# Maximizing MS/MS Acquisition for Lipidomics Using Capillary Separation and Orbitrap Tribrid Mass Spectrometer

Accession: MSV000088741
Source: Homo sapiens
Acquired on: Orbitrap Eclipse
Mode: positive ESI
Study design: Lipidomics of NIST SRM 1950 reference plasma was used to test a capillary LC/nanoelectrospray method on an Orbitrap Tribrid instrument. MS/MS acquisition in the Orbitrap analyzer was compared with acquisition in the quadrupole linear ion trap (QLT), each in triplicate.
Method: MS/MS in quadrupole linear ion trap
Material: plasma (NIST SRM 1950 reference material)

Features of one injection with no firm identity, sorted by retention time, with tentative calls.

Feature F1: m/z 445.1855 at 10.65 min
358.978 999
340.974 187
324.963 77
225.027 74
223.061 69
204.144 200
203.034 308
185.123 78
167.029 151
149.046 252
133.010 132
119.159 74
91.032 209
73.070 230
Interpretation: Likely siloxane background ion. This scan alone may not settle the call. Estimated probability 0.93.

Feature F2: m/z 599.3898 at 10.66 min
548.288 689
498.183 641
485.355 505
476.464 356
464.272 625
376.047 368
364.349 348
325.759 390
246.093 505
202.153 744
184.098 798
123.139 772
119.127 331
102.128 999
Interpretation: Formula: undetermined. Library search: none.

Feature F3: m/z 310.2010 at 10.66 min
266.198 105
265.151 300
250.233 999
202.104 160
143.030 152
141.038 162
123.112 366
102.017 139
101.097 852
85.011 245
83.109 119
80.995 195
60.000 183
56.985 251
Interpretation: Tentative composition C17H28NO4+. Much of the strong signal is not assigned to this ion.

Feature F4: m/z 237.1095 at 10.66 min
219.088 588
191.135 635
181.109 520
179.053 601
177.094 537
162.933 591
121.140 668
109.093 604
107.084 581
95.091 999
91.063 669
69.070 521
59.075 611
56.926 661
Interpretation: Formula: undetermined. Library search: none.

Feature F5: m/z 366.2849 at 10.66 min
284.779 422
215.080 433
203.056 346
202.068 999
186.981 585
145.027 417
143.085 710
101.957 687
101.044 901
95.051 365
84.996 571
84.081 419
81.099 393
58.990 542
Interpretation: Formula: undetermined. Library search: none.

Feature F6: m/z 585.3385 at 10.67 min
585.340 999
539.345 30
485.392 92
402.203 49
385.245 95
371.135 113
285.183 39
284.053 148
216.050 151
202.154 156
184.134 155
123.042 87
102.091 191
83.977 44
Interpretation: Formula: undetermined. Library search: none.

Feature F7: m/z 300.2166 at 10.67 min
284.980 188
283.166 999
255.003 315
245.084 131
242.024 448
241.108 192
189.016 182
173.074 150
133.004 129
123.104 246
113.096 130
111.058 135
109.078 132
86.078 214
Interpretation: Tentative composition C16H30NO4+. This scan alone may not settle the call. Much of the strong signal is not assigned to this ion.

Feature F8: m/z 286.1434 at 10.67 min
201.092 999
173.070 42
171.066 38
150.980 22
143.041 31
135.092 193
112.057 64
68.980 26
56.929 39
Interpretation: Tentative composition C17H20NO3+.

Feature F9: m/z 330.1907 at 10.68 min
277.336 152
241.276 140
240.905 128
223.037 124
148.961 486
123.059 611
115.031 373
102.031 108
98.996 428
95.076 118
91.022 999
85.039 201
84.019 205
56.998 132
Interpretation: Formula: undetermined. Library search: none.

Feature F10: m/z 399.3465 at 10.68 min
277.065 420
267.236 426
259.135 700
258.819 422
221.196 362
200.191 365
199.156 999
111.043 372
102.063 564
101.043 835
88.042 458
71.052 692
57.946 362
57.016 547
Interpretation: Tentative composition C24H47O4+. Much of the strong signal is not assigned to this ion.

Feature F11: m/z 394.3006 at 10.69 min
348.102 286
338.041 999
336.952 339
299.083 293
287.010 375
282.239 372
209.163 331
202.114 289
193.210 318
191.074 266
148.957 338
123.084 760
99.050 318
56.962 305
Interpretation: Formula: undetermined. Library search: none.

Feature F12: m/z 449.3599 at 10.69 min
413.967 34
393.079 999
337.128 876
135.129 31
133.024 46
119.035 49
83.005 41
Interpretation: Composition C26H50NaO4+; not identified further. Another ion of the same compound would help confirm this.

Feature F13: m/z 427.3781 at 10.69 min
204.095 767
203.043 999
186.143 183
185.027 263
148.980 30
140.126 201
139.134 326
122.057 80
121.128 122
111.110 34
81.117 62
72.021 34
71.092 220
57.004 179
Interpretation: Tentative composition C26H51O4+. Much of the strong signal is not assigned to this ion.

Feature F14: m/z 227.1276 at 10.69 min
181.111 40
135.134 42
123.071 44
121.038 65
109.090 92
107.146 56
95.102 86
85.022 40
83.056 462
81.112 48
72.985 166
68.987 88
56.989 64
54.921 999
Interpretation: Composition C12H19O4+; not identified further. This scan alone may not settle the call. Much of the strong signal is not assigned to this ion.

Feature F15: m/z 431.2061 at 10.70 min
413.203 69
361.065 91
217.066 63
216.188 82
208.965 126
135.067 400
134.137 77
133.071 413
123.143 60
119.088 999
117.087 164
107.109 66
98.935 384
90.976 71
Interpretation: Composition C24H31O7+; not identified further. This scan alone may not settle the call. Much of the strong signal is not assigned to this ion.

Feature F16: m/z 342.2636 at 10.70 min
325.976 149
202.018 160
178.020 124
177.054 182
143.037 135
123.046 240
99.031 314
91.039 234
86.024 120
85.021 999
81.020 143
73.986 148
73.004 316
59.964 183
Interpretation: Composition C19H36NO4+; not identified further. This scan alone may not settle the call. Much of the strong signal is not assigned to this ion.

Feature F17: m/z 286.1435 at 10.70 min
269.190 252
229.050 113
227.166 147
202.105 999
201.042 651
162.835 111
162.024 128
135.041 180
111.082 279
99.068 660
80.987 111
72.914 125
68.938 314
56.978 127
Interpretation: Ion C17H20NO3+, likely [M+H]+ of C17H19NO3; structure open. Much of the strong signal is not assigned to this ion.

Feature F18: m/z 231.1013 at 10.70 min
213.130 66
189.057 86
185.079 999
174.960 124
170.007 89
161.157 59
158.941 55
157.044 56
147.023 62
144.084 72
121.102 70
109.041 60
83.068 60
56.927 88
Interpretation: Composition C14H15O3+; not identified further. This scan alone may not settle the call. Much of the strong signal is not assigned to this ion.

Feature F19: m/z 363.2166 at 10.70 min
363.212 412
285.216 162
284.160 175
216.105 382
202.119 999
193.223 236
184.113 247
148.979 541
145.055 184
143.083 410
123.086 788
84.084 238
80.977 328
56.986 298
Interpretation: Tentative composition C21H31O5+. Much of the strong signal is not assigned to this ion.

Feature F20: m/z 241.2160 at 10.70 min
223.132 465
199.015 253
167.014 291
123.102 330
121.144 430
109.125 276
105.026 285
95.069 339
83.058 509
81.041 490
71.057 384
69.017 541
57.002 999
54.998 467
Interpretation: Formula: undetermined. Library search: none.

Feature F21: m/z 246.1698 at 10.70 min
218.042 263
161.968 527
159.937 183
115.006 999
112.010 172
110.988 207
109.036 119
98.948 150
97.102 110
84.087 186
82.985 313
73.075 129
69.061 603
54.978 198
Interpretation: Tentative composition C12H24NO4+. Much of the strong signal is not assigned to this ion.

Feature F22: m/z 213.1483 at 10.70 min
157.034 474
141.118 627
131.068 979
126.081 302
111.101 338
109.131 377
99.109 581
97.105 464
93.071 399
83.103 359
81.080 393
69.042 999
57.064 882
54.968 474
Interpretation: Formula: undetermined. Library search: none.

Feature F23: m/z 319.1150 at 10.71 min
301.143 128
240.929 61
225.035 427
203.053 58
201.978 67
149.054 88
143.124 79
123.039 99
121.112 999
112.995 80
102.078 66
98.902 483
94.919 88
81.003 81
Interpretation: Tentative composition C15H20NaO6+. This scan alone may not settle the call.

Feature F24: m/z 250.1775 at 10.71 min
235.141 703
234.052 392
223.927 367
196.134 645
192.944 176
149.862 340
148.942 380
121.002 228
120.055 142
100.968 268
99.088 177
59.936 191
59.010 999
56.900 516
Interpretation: Composition C13H25NNaO2+; not identified further. Another ion of the same compound would help confirm this. Much of the strong signal is not assigned to this ion.

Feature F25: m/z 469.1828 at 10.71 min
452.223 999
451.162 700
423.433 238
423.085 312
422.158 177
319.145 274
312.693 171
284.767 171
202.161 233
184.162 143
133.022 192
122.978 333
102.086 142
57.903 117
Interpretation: Tentative composition C24H30NaO8+. Another ion of the same compound would help confirm this.

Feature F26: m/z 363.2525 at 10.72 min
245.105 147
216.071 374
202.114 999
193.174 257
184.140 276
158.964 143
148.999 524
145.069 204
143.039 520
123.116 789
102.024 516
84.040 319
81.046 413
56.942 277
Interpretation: Tentative composition C22H35O4+. This scan alone may not settle the call. Much of the strong signal is not assigned to this ion.

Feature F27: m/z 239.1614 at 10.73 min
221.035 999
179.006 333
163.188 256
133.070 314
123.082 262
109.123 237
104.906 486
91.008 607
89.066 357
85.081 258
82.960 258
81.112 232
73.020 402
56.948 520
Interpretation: Formula: undetermined. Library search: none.

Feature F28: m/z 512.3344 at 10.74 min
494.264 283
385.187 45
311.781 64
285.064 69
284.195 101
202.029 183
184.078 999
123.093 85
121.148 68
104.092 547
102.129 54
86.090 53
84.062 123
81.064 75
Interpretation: Tentative composition C24H51NO8P+.

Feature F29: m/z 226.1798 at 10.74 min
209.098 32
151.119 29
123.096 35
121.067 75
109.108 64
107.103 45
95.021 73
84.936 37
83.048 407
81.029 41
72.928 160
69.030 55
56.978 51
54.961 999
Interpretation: Composition C13H24NO2+; not identified further. This scan alone may not settle the call. Much of the strong signal is not assigned to this ion.
